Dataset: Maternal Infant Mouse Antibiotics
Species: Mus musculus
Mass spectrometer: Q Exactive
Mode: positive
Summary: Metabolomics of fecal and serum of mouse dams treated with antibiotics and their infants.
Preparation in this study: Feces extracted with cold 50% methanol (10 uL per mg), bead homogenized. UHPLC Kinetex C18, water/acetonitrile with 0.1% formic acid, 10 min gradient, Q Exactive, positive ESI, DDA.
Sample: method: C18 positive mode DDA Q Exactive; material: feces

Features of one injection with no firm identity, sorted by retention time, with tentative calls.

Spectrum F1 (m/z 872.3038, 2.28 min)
picco 69.0339: 5 C4H5O+; picco 70.0655: 1; picco 85.0287: 2; picco 97.0285: 11 C5H5O2+; picco 115.0392: 6 C5H7O3+; picco 145.0287: 10 C9H5O2+; picco 177.0549: 100 C10H9O3+; picco 178.0581: 9; picco 195.0654: 2; picco 211.0603: 1; picco 309.0973: 44 C15H17O7+; picco 310.1006: 8; picco 441.1395: 2
Assignment: Likely formula C35H50O24 ([M+NH4]+, ion C35H54NO24+). Likely class: Cinnamic acids and derivatives. (p = 0.90)

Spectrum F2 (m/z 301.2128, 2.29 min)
picco 70.0655: 100 C4H8N+; picco 72.0811: 27 C4H10N+; picco 81.0702: 78 C6H9+; picco 84.0810: 55 C5H10N+; picco 86.0966: 45 C5H12N+; picco 95.0857: 48 C7H11+; picco 99.0806: 94 C6H11O+; picco 116.0709: 29 C5H10NO2+; picco 119.0857: 49 C9H11+; picco 130.0865: 27 C6H12NO2+; picco 142.1229: 28 C8H16NO+; picco 144.1021: 46 C7H14NO2+; picco 155.0818: 33 C7H11N2O2+; picco 159.1171: 72 C12H15+; picco 188.0683: 54; picco 196.1697: 44 C12H22NO+; picco 203.1435: 26 C14H19O+ (loss of CH10N2O3); picco 219.1382: 66 C14H19O2+ (loss of CH10N2O2); picco 247.1334: 40; picco 282.1244: 41; picco 283.1082: 99; picco 301.2126: 87 C15H29N2O4+ (precursor)
Assignment: Likely formula C15H28N2O4 ([M+H]+, ion C15H29N2O4+). Likely class: Carboxylic acids and derivatives. This scan alone may not settle the call. (p = 0.92).
Ranked candidates for C15H28N2O4 [M+H]+: 0.13 CCCCCCC(=O)NCCCCC(NC(C)=O)C(=O)O (in silico); 0.03 CC(=O)CCCCCNCCCCC(NC(C)=O)C(=O)O (in silico); 0.84 other

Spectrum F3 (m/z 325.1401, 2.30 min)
picco 69.0339: 10 C4H5O+; picco 70.0655: 5 C4H8N+; picco 71.0495: 7 C4H7O+; picco 81.0338: 17 C5H5O+; picco 84.0810: 8 C5H10N+; picco 99.0442: 11 C5H7O2+; picco 116.0708: 3; picco 117.0548: 3; picco 137.0602: 3; picco 153.1388: 2; picco 154.0867: 3; picco 164.1073: 7 C10H14NO+; picco 165.1104: 7; picco 175.0869: 7 C10H11N2O+; picco 182.0497: 12; picco 191.0817: 100 C10H11N2O2+ (*n1c(=O)c(=O)[nH]c2cc(C)c(C)cc21); picco 192.0851: 10; picco 208.0290: 13; picco 289.1186: 2; picco 307.1293: 33 C15H19N2O5+ (loss of H2O); picco 308.1329: 5; picco 325.1399: 20 C15H21N2O6+ (precursor)
Assignment: Likely Quinoxalinedione + 2Methyl +, Cc1cc2[nH]c(=O)c(=O)n(CC(O)C(O)C(O)CO)c2cc1C (C15H20N2O6, [M+H]+). (p = 0.80).
Ranked candidates for C15H20N2O6 [M+H]+: 0.80 Quinoxalinedione + 2Methyl +, Cc1cc2[nH]c(=O)c(=O)n(CC(O)C(O)C(O)CO)c2cc1C; 0.20 other

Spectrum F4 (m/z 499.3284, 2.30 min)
picco 70.0655: 100 C4H8N+; picco 72.0811: 27 C4H10N+; picco 84.0810: 32 C5H10N+; picco 86.0966: 25 C5H12N+; picco 107.0494: 9 C7H7O+; picco 110.0714: 15 C5H8N3+; picco 112.1122: 47 C7H14N+; picco 116.0707: 16 C5H10NO2+; picco 129.1022: 8 C6H13N2O+; picco 129.1387: 23 C7H17N2+; picco 130.0864: 7 C6H12NO2+; picco 140.0683: 8; picco 147.0766: 14 C5H11N2O3+; picco 156.0770: 10 C6H10N3O2+; picco 167.0707: 11 C9H11O3+; picco 185.0922: 14 C8H13N2O3+; picco 206.1179: 34 C12H16NO2+; picco 213.0880: 7 C9H13N2O4+; picco 213.1236: 22 C10H17N2O3+; picco 248.0917: 9 C13H14NO4+; picco 352.1664: 13; picco 499.3280: 16 C28H43N4O4+ (precursor)
Assignment: Best ion formula, uncertain: C28H43N4O4+. (p = 0.59).
Ranked candidates for C28H42N4O4 [M+H]+: 0.11 O=C(CCc1ccccc1O)NCCCNCCCCNCCCNC(=O)CCc1ccccc1O; 0.05 NCCCN(CCCCN(CCCN)C(=O)CCc1ccc(O)cc1)C(=O)CCc1ccc(O)cc1 (in silico); 0.03 NCCCNCCCCN(CCCNC(=O)CCc1ccc(O)cc1)C(=O)CCc1ccc(O)cc1 (in silico); 0.81 other

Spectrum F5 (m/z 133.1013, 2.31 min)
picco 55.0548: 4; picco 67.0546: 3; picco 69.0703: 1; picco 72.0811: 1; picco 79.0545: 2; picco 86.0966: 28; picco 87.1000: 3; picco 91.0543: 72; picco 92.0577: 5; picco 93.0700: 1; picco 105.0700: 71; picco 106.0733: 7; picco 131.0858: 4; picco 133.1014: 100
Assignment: Precursor loses C2H4 to 105.0700, C3H6 to 91.0543. Small ions: 131.0858 C10H11+, 105.0700 C8H9+, 91.0543 C7H7+. Commonly read as 91.0543 (benzyl or tropylium), though other structures fit.

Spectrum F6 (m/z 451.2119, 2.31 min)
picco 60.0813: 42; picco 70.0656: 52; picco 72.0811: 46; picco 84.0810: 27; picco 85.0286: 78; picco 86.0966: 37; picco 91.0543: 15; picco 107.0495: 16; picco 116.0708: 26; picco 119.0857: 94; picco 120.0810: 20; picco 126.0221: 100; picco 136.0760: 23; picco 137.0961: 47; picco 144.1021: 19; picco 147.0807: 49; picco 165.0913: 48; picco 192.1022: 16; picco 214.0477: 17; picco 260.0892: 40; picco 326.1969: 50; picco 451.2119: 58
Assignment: Formula candidates: C19H35N2O8S+ 0.56. The first would be C19H34N2O8S as [M+H]+. Under C19H35N2O8S+: fragment formulas: 326.1969 C17H28NO5+, 192.1022 C11H14NO2+, 165.0913 C10H13O2+, 147.0807 C10H11O+, 144.1021 C7H14NO2+, 137.0961 C9H13O+, 136.0760 C8H10NO+, 126.0221 C2H8NO3S+, 120.0810 C8H10N+, 119.0857 C9H11+, 116.0708 C5H10NO2+, 107.0495 C7H7O+, 91.0543 C7H7+, 86.0966 C5H12N+, 85.0286 C4H5O2+, 84.0810 C5H10N+, 72.0811 C4H10N+, 70.0656 C4H8N+, 60.0813 C3H10N+.

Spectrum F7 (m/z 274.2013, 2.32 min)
picco 70.0655: 11 C4H8N+; picco 93.0701: 12 C7H9+; picco 112.0759: 10 C6H10NO+; picco 119.0858: 9 C9H11+; picco 121.0649: 11 C8H9O+; picco 133.1014: 18 C10H13+; picco 135.0807: 10 C9H11O+; picco 140.0709: 10 C7H10NO2+; picco 146.0603: 7; picco 159.0919: 34; picco 161.0963: 21 C11H13O+; picco 163.0755: 13; picco 175.1118: 8 C12H15O+ (loss of C2H13NO3); picco 181.0861: 9; picco 184.0760: 13; picco 202.0864: 34; picco 221.1175: 23; picco 238.1806: 12 C14H24NO2+ (loss of 2 H2O); picco 248.0236: 15; picco 256.1909: 50 C14H26NO3+ (loss of H2O); picco 266.0340: 9; picco 274.2016: 100 C14H28NO4+ (precursor)
Assignment: Best ion formula, uncertain: C14H28NO4+. This scan alone may not settle the call. (p = 0.82)

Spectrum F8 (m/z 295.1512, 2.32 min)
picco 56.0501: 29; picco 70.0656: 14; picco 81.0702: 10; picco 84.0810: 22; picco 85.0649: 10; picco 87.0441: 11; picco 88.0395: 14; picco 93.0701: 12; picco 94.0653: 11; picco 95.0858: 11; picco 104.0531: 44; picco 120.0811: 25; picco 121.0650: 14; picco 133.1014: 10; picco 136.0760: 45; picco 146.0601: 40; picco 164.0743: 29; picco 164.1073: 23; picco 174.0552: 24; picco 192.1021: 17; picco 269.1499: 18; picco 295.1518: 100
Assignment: Small ions: 164.1073 C10H14NO+, 136.0760 C8H10NO+, 133.1014 C10H13+, 120.0811 C8H10N+, 95.0858 C7H11+, 94.0653 C6H8N+, 93.0701 C7H9+, 88.0395 C3H6NO2+, 87.0441 C4H7O2+, 85.0649 C5H9O+, 84.0810 C5H10N+, 81.0702 C6H9+, 70.0656 C4H8N+. Commonly read as 136.0760 (tyrosine immonium), 120.0811 (phenylalanine immonium), 84.0810 (lysine or pipecolate immonium), though other structures fit.

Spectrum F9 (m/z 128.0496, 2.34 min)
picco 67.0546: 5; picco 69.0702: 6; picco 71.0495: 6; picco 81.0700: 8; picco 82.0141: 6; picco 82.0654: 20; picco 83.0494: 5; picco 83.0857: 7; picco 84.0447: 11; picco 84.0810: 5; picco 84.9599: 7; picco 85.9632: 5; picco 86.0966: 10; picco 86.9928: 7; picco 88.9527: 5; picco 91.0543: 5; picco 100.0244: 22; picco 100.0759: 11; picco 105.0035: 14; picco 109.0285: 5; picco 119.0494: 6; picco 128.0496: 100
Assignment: Best ion formula, uncertain: C9H6N+. Another ion of the same compound would help confirm this.

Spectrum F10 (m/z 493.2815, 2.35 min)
picco 70.0655: 29 C4H8N+; picco 72.0812: 12 C4H10N+; picco 84.0810: 30 C5H10N+; picco 86.0966: 15 C5H12N+; picco 98.0966: 56 C6H12N+; picco 100.0758: 38 C5H10NO+; picco 112.1122: 45 C7H14N+; picco 113.0711: 11 C5H9N2O+; picco 119.0494: 34 C8H7O+; picco 120.0571: 23 C8H8O+•; picco 129.1388: 30 C7H17N2+; picco 155.1181: 100 C8H15N2O+; picco 198.1601: 11 C10H20N3O+; picco 212.1758: 17 C11H22N3O+; picco 214.1917: 14 C11H24N3O+; picco 229.2026: 31 C11H25N4O+; picco 251.0707: 51 C16H11O3+; picco 253.0859: 10 C16H13O3+; picco 265.0863: 91 C17H13O3+; picco 266.0895: 14; picco 464.2549: 11 C27H34N3O4+ (loss of CH3N); picco 493.2814: 74 C28H37N4O4+ (precursor)
Assignment: [M+H]+ of C28H36N4O4; a weak lead is O=C1C2c3cc(ccc3OC2c2ccc(O)cc2)C2CC(O)=NCCCN1CCCCNCCCN2 or something close to it. (p = 0.51).
Ranked candidates for C28H36N4O4 [M+H]+: 0.35 O=C1C2c3cc(ccc3OC2c2ccc(O)cc2)C2CC(O)=NCCCN1CCCCNCCCN2; 0.12 O=C1CC2NCCCNCCCCN(CCCN1)C(=O)C=Cc1ccc(O)c(c1)Oc1ccc2cc1; 0.11 O=C1CC2NCCCNCCCCN(CCCN1)C(=O)C1c3c(cccc32)OC1c1ccc(O)cc1; 0.06 O=C1CC2NCCCCNCCCN(CCCN1)C(=O)C1c3cc2ccc3OC1c1ccc(O)cc1; 0.36 other

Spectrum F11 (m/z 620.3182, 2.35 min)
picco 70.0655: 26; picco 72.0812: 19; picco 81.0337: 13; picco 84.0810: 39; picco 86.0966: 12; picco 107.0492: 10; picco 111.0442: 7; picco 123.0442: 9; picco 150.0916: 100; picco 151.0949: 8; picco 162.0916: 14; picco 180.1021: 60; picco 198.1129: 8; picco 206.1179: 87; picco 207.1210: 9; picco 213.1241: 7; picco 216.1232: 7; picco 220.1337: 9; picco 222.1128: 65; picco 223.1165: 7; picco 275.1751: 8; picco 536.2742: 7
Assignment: Small ions: 150.0916 C9H12NO+, 123.0442 C7H7O2+, 111.0442 C6H7O2+, 107.0492 C7H7O+, 86.0966 C5H12N+, 84.0810 C5H10N+, 81.0337 C5H5O+, 72.0812 C4H10N+, 70.0655 C4H8N+. Commonly read as 84.0810 (lysine or pipecolate immonium), 70.0655 (proline immonium), though other structures fit. Formula candidates: C31H46N3O10+ 0.45.

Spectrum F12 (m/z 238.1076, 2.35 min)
picco 58.0657: 7 C3H8N+; picco 59.0497: 9 C3H7O+; picco 70.0655: 12 C4H8N+; picco 90.0552: 4; picco 105.0337: 21 C7H5O+; picco 119.0494: 4; picco 120.0809: 5 C8H10N+; picco 121.0648: 5 C8H9O+; picco 136.0759: 100 C8H10NO+; picco 137.0598: 7 C8H9O2+; picco 137.0791: 8; picco 144.0809: 10 C10H10N+ (loss of C2H6O4); picco 146.0603: 6 C9H8NO+ (loss of C3H8O3); picco 147.0443: 3; picco 149.0599: 14 C9H9O2+ (loss of C3H7NO2); picco 163.0755: 15 C10H11O2+ (loss of C2H5NO2); picco 178.0865: 35 C10H12NO2+ (loss of C2H4O2); picco 179.0704: 20 C10H11O3+ (loss of C2H5NO); picco 179.0899: 4; picco 196.0971: 16 C10H14NO3+ (loss of C2H2O); picco 220.1336: 3; picco 238.1072: 5 C12H16NO4+ (precursor)
Assignment: [M+H]+ of C12H15NO4; a weak lead is methyl (2S)-2-acetamido-3-(4-hydroxyphenyl)propanoate, COC(=O)C(Cc1ccc(O)cc1)NC(C)=O or something close to it. Likely class: Carboxylic acids and derivatives. (p = 0.51).
Ranked candidates for C12H15NO4 [M+H]+: 0.41 methyl (2S)-2-acetamido-3-(4-hydroxyphenyl)propanoate, COC(=O)C(Cc1ccc(O)cc1)NC(C)=O; 0.04 3-(4-hydroxyphenyl)-2-(propanoylamino)propanoic acid, CCC(=O)NC(Cc1ccc(O)cc1)C(=O)O; 0.55 other

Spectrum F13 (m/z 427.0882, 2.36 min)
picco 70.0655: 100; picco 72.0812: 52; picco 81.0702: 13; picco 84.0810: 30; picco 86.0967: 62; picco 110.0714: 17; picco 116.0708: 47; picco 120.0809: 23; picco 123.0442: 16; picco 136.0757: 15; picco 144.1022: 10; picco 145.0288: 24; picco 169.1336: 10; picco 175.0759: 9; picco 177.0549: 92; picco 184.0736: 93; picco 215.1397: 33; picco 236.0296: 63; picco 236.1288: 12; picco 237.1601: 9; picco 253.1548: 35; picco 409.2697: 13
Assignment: Small ions: 169.1336 C9H17N2O+, 144.1022 C7H14NO2+, 136.0757 C8H10NO+, 123.0442 C7H7O2+, 120.0809 C8H10N+, 116.0708 C5H10NO2+, 110.0714 C5H8N3+, 86.0967 C5H12N+, 84.0810 C5H10N+, 81.0702 C6H9+, 72.0812 C4H10N+, 70.0655 C4H8N+. Commonly read as 136.0757 (tyrosine immonium), 120.0809 (phenylalanine immonium), 110.0714 (histidine immonium), though other structures fit. Formula candidates: C11H19N6O10S+ 0.31; C22H20ClN2O3S+ 0.13.

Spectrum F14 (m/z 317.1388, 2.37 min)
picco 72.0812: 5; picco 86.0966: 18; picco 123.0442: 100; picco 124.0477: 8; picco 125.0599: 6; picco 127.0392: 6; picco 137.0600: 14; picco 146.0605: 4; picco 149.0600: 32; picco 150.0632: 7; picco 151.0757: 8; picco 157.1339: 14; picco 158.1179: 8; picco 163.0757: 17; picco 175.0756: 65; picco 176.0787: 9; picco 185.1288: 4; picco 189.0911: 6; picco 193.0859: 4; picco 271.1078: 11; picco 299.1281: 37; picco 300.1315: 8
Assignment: Precursor loses H2O to 299.1281. Small ions: 158.1179 C8H16NO2+, 157.1339 C8H17N2O+, 151.0757 C9H11O2+, 137.0600 C8H9O2+, 127.0392 C6H7O3+, 125.0599 C7H9O2+, 123.0442 C7H7O2+, 86.0966 C5H12N+, 72.0812 C4H10N+. Commonly read as 86.0966 (leucine or isoleucine immonium), though other structures fit.

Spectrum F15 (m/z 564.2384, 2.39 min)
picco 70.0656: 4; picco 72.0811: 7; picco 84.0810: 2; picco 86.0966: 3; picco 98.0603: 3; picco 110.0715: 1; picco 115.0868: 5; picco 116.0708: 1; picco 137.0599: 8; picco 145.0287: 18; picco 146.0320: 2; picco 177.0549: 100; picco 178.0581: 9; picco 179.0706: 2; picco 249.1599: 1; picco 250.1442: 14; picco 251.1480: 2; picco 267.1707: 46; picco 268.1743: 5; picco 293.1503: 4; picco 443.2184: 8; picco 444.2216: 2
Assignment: Small ions: 137.0599 C8H9O2+, 72.0811 C4H10N+. Formula candidates: C27H38N3O8S+ 0.41.

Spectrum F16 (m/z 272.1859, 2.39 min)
picco 69.0703: 25 C5H9+; picco 70.0656: 26; picco 81.0701: 61 C6H9+; picco 93.0701: 32 C7H9+; picco 95.0857: 89 C7H11+; picco 105.0701: 19 C8H9+; picco 107.0857: 58 C8H11+; picco 109.1014: 35 C8H13+; picco 119.0858: 52 C9H11+; picco 121.1014: 24; picco 123.1170: 27 C9H15+; picco 133.1015: 31 C10H13+; picco 135.1171: 29 C10H15+; picco 173.1328: 33 C13H17+ (loss of CH9NO4); picco 175.1484: 33 C13H19+ (loss of CH7NO4); picco 215.0706: 29; picco 217.1590: 28; picco 223.1697: 100; picco 224.1733: 35; picco 235.1696: 100; picco 236.1731: 41; picco 257.0813: 18
Assignment: Ion formula C14H26NO4+; adduct and structure open. This scan alone may not settle the call. (p = 0.97)

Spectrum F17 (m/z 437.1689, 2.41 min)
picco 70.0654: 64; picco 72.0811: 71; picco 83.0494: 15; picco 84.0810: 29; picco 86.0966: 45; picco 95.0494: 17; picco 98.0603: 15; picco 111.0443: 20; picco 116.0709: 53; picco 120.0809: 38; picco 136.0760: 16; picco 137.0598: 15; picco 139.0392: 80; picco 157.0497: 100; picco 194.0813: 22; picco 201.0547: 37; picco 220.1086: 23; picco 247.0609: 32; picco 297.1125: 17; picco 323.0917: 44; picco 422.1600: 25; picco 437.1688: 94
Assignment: Small ions: 157.0497 C7H9O4+, 139.0392 C7H7O3+, 136.0760 C8H10NO+, 120.0809 C8H10N+, 116.0709 C5H10NO2+, 111.0443 C6H7O2+, 98.0603 C5H8NO+, 95.0494 C6H7O+, 86.0966 C5H12N+, 84.0810 C5H10N+, 83.0494 C5H7O+, 72.0811 C4H10N+, 70.0654 C4H8N+. Commonly read as 136.0760 (tyrosine immonium), 120.0809 (phenylalanine immonium), 86.0966 (leucine or isoleucine immonium), though other structures fit.

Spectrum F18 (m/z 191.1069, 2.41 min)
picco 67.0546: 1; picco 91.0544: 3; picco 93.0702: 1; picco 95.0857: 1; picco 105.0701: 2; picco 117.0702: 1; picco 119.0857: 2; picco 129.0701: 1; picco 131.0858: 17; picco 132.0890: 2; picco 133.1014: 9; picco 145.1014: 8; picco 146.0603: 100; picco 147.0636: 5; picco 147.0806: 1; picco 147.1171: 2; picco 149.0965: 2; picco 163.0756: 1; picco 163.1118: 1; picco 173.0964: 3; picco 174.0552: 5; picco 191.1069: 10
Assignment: Ion formula C12H15O2+; adduct and structure open. This scan alone may not settle the call. Some main peaks are unassigned, so the spectrum may be mixed.

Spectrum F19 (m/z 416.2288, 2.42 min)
picco 70.0656: 48; picco 72.0812: 100; picco 84.0811: 14; picco 86.0967: 76; picco 107.0493: 15 C7H7O+; picco 110.0715: 21; picco 116.0708: 24; picco 123.0442: 28 C7H7O2+; picco 156.0771: 22; picco 165.0549: 36 C9H9O3+; picco 166.0865: 31 C9H12NO2+; picco 182.0816: 23 C9H12NO3+; picco 197.0813: 14 C10H13O4+; picco 236.1286: 74 C13H18NO3+; picco 253.1551: 56; picco 271.1697: 15 C18H23O2+; picco 289.1800: 16 C18H25O3+; picco 301.1076: 29; picco 317.1753: 41 C19H25O4+ (loss of CH9NO4); picco 345.1701: 34 C20H25O5+ (loss of H9NO3); picco 363.1807: 29 C20H27O6+ (loss of 2 H2O + NH3); picco 381.1914: 60 C20H29O7+ (loss of H2O + NH3)
Assignment: Best ion formula, uncertain: C20H34NO8+. This scan alone may not settle the call. (p = 0.77)

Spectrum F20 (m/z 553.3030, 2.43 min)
picco 56.0500: 5 C3H6N+; picco 70.0655: 10 C4H8N+; picco 72.0812: 4 C4H10N+; picco 84.0810: 5 C5H10N+; picco 87.0555: 17 C3H7N2O+; picco 100.0758: 100 C5H10NO+; picco 101.0793: 5; picco 104.0530: 5; picco 112.1122: 6 C7H14N+; picco 113.0710: 6 C5H9N2O+; picco 120.0810: 4 C8H10N+; picco 127.0869: 29 C6H11N2O+; picco 129.1388: 8 C7H17N2+; picco 141.0661: 7 C6H9N2O2+; picco 155.1181: 8 C8H15N2O+; picco 158.0926: 18 C6H12N3O2+; picco 171.1495: 15 C9H19N2O+; picco 175.0902: 14; picco 186.0878: 14 C7H12N3O3+; picco 203.0855: 9 C16H11+; picco 317.1284: 8 C20H17N2O2+; picco 553.3015: 11 C30H41N4O6+ (precursor)
Assignment: Best ion formula, uncertain: C30H41N4O6+. (p = 0.50)

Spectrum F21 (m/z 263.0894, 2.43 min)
picco 67.0547: 13 C5H7+; picco 69.0703: 18 C5H9+; picco 81.0702: 29 C6H9+; picco 85.0650: 17 C5H9O+; picco 93.0700: 31 C7H9+; picco 95.0858: 25 C7H11+; picco 99.0805: 14 C6H11O+; picco 107.0857: 28 C8H11+; picco 109.1014: 42 C8H13+; picco 121.1014: 15; picco 131.0856: 12 C10H11+; picco 133.1014: 24 C10H13+; picco 147.1171: 15; picco 149.1328: 100; picco 150.1358: 12; picco 163.1486: 32; picco 191.1433: 36; picco 209.1177: 13; picco 209.1539: 45; picco 227.1646: 17; picco 244.1544: 13; picco 263.0894: 99 C12H16NaO5+ (precursor)
Assignment: Likely formula C12H16O5 ([M+Na]+, ion C12H16NaO5+). Another ion of the same compound would help confirm this. (p = 0.89)

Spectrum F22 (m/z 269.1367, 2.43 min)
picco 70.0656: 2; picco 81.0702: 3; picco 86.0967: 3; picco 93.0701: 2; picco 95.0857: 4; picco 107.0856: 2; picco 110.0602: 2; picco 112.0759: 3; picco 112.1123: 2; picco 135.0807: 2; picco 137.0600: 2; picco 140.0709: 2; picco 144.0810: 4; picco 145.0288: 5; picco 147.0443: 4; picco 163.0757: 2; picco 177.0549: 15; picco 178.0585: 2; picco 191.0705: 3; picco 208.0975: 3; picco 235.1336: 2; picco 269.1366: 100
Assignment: Small ions: 144.0810 C10H10N+, 137.0600 C8H9O2+, 135.0807 C9H11O+, 112.1123 C7H14N+, 112.0759 C6H10NO+, 110.0602 C6H8NO+, 107.0856 C8H11+, 95.0857 C7H11+, 93.0701 C7H9+, 86.0967 C5H12N+, 81.0702 C6H9+, 70.0656 C4H8N+. Commonly read as 86.0967 (leucine or isoleucine immonium), 70.0656 (proline immonium), though other structures fit.
